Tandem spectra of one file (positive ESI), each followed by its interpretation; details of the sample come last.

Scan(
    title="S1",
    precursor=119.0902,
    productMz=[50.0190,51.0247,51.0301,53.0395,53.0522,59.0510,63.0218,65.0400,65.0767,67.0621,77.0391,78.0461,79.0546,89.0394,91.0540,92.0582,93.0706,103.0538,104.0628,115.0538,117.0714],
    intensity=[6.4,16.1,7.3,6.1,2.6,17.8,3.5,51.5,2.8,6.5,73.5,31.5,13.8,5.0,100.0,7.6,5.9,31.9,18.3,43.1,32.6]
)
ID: No confident match or formula. Eluted at 0.6 min.

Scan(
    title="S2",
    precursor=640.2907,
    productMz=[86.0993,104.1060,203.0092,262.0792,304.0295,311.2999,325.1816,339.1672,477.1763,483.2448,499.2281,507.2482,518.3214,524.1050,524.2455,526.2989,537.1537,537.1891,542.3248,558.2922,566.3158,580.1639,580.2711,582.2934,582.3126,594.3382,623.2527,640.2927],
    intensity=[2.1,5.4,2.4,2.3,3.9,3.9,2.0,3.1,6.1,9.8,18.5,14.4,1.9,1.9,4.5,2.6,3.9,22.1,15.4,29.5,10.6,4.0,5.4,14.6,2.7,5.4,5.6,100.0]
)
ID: Neutral losses: C2H4O2 to 580.2711. Fragments with one fitting formula: 104.1060 C5H14NO+. Often a marker: 104.1060 (choline); isomers are possible. Eluted at 1.4 min.

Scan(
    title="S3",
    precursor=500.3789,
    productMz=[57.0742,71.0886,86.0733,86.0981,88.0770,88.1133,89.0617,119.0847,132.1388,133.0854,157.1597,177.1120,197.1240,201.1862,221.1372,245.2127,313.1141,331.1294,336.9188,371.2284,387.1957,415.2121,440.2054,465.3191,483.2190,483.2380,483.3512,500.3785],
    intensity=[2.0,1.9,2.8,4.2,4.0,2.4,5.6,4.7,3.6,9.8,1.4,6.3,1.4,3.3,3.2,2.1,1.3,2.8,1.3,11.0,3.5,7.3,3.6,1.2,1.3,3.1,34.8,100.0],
    assignment=["","","","","","","","C9H11+","","C6H13O3+","C10H21O+","C8H17O4+","","C12H25O2+","C10H21O5+","C14H29O3+","","","","C16H35O9+ (C8H19N lost)","","","","","","","C24H51O9+ (NH3 lost)","C24H54NO9+ (precursor)"]
)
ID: Ion formula probably C24H54NO9+. This spectrum alone may not be enough to confirm it. Eluted at 0.8 min.
Possible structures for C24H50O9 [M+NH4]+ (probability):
  CCCCCCCCOCCOCCOCCOCCOCCOCCOCCOCCO 30%
  CCCCC(CC)COCCOCCOCCOCCOCCOCCOCCOCCO 6%
  none of these 64%

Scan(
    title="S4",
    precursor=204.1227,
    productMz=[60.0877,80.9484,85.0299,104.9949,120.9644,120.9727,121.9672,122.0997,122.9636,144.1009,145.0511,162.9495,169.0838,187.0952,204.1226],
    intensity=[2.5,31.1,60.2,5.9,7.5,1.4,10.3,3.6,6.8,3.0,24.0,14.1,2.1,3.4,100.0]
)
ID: Ion formula probably C9H18NO4+. A better scan would help confirm this. Eluted at 0.4 min.

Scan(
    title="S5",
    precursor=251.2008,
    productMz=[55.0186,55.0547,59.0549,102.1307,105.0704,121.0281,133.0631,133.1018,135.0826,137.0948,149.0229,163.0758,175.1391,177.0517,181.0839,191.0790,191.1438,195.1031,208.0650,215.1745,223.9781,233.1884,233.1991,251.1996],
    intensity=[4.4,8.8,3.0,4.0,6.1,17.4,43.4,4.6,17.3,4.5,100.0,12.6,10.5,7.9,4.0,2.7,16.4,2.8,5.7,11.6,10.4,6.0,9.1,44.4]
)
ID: Ion formula probably C16H27O2+. A better scan would help confirm this. Much of the strong signal is not assigned to this ion. Eluted at 1.1 min.

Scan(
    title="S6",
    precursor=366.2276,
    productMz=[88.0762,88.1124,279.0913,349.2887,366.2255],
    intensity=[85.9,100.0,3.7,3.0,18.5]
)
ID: Tentative formulas, best first: C20H32NO5+ 0.65. Assuming C20H32NO5+: main product ions: 88.1124 C5H14N+, 88.0762 C4H10NO+. Eluted at 0.1 min.

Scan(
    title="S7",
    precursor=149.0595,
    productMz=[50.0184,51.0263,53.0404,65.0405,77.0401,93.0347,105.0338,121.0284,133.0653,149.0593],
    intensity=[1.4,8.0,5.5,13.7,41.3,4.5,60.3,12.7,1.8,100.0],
    assignment=["","","","","","C6H5O+ (C3H4O lost)","C7H5O+ (C2H4O lost)","C7H5O2+ (C2H4 lost)","","C9H9O2+ (precursor)"]
)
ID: Ion formula probably C9H9O2+. This spectrum alone may not be enough to confirm it. Eluted at 0.7 min.
Possible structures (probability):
  2-Hydroxyethyl benzoate, O=C(OCCO)c1ccccc1 as [M+H-H2O]+ 25%
  2-phenyl-1,3-dioxolan-2-ol, OC1(c2ccccc2)OCCO1 as [M+H-H2O]+ 4%
  Vinyl benzoate, C=COC(=O)c1ccccc1 as [M+H]+ 4%
  Cinnamic acid, O=C(O)C=Cc1ccccc1 as [M+H]+ 3%
  none of these 64%

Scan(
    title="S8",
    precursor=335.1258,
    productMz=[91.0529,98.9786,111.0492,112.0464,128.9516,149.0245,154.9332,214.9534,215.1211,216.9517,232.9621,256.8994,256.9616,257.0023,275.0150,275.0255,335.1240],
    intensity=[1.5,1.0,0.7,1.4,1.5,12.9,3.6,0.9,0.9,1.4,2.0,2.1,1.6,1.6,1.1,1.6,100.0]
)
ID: Ion formula C19H20NaO4+; adduct and structure open. This ion alone may not settle the call. Eluted at 0.1 min.

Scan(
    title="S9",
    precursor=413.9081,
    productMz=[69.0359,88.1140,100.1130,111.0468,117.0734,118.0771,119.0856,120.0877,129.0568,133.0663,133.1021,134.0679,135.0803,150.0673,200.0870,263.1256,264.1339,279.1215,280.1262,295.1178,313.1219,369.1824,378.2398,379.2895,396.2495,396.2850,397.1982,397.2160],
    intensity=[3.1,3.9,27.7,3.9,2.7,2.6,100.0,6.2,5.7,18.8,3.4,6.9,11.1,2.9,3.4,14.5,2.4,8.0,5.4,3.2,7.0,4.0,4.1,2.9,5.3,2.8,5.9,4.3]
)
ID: Fragments with one fitting formula: 119.0856 C9H11+, 100.1130 C6H14N+. Eluted at 0.7 min.

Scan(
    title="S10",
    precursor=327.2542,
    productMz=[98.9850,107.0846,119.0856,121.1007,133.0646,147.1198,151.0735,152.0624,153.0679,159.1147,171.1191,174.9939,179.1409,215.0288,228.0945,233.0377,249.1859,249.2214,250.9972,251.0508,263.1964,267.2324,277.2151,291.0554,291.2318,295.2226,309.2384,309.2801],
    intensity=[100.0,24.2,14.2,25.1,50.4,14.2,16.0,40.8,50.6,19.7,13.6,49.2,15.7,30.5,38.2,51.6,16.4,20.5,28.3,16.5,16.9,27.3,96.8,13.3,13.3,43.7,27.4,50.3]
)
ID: Neutral losses: 2 H2O to 291.2318, C2H4O2 to 267.2324. Fragments with one fitting formula: 121.1007 C9H13+, 119.0856 C9H11+. Eluted at 1.3 min.

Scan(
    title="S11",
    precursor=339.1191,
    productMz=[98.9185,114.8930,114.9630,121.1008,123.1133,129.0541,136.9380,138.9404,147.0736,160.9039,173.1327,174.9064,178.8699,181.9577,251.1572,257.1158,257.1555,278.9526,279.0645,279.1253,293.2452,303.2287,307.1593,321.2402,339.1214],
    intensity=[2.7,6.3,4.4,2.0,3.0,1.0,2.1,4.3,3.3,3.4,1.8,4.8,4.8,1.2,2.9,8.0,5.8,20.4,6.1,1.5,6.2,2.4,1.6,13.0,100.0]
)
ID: Fragments with one fitting formula: 173.1327 C13H17+, 121.1008 C9H13+. Eluted at 0.5 min.

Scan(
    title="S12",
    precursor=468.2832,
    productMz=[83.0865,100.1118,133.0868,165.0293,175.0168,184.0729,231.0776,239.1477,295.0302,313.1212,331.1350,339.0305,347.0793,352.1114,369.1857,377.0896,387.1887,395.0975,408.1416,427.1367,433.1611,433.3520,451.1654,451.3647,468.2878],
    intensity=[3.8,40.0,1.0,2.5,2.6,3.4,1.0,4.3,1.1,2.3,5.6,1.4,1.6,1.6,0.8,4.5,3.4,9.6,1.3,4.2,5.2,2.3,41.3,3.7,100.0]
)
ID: Fragments with one fitting formula: 100.1118 C6H14N+, 83.0865 C6H11+. Eluted at 0.8 min.

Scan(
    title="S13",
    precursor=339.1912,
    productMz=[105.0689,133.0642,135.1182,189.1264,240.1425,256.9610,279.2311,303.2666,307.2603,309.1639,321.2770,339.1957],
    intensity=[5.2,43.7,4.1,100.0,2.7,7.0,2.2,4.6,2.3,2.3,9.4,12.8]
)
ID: Tentative formulas, best first: C17H27N2O5+ 0.22. Eluted at 1.6 min.

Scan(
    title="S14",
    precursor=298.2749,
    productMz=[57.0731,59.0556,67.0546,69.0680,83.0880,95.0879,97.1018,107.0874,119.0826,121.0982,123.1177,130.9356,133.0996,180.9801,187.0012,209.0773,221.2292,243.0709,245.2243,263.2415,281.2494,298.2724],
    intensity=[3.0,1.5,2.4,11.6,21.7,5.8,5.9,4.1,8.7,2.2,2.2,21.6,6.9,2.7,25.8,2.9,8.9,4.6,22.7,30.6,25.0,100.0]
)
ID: Ion formula probably C18H36NO2+. Eluted at 1.9 min.

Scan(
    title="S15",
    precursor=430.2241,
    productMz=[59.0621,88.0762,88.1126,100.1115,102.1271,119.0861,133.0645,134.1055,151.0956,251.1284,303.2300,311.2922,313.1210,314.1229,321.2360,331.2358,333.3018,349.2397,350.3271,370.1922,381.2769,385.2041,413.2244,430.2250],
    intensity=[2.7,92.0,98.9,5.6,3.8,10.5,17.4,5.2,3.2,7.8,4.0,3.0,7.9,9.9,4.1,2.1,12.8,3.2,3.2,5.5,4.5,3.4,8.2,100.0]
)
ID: Fragments with one fitting formula: 119.0861 C9H11+, 100.1115 C6H14N+, 88.1126 C5H14N+, 88.0762 C4H10NO+. Eluted at 1.0 min.

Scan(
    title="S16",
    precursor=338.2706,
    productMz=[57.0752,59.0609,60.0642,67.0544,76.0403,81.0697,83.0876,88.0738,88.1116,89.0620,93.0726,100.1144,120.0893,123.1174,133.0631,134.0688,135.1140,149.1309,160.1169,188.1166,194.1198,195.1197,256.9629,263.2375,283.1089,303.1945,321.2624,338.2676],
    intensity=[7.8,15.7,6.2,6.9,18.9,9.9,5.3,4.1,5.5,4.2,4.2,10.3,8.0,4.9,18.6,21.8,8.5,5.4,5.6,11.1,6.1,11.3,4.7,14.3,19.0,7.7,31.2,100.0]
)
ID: Ion formula probably C20H36NO3+. Eluted at 1.1 min.

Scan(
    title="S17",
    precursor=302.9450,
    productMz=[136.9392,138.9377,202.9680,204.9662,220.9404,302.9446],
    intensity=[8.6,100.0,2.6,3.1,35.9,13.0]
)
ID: Reads as inorganic or metal-containing ion. Eluted at 0.4 min.

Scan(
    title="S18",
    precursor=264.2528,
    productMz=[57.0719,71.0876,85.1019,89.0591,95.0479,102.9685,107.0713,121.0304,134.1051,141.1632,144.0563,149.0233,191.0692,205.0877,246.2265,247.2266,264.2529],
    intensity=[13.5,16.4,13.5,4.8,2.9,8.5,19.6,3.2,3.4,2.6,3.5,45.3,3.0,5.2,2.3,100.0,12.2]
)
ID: Neutral losses: NH3 to 247.2266. Eluted at 1.1 min.

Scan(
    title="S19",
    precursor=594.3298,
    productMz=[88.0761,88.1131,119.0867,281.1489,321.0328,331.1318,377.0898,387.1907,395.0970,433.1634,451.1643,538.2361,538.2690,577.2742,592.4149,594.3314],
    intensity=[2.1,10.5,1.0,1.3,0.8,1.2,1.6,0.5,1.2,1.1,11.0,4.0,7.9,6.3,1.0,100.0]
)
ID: Neutral losses: C4H8 to 538.2690. Fragments with one fitting formula: 119.0867 C9H11+, 88.1131 C5H14N+, 88.0761 C4H10NO+. Eluted at 1.0 min.

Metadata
Sample origin: Ovis aries
Study design: Pregnant sheep were exposed to three doses of bisphenol A (BPA) during gestation, and plasma lipid profiles were compared with untreated controls. The aim is to test whether gestational BPA exposure alters circulating free fatty acids and causes dyslipidemia.
Material: plasma
Dose: low
Treatment: gestational BPA
Dataset: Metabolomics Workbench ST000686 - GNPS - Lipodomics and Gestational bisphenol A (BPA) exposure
